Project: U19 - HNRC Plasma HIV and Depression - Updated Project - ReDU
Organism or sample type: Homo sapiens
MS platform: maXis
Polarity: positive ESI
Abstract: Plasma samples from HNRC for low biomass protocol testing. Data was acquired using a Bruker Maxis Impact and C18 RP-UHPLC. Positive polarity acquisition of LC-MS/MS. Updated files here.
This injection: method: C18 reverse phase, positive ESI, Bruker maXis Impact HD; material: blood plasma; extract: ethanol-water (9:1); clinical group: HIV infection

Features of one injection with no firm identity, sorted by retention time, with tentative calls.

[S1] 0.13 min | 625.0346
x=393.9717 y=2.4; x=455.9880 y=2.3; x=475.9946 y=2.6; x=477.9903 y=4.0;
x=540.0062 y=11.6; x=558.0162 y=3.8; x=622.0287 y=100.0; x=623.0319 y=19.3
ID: Reads as inorganic or metal-containing ion. This scan alone may not settle the call.

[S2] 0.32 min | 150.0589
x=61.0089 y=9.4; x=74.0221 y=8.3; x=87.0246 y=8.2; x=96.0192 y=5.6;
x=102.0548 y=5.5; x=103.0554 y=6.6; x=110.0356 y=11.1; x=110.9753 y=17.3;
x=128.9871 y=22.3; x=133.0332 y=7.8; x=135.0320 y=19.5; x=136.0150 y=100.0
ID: Best ion formula, uncertain: C5H12NO2S+. This scan alone may not settle the call. Some main peaks are unassigned, so the spectrum may be mixed.

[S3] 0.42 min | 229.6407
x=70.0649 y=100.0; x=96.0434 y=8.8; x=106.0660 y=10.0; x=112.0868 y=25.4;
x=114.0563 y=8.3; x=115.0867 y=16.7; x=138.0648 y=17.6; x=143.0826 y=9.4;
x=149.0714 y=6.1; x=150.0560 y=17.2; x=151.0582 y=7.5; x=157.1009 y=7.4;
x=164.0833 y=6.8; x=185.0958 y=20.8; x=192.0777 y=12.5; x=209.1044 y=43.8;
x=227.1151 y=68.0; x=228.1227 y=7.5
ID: Unknown.
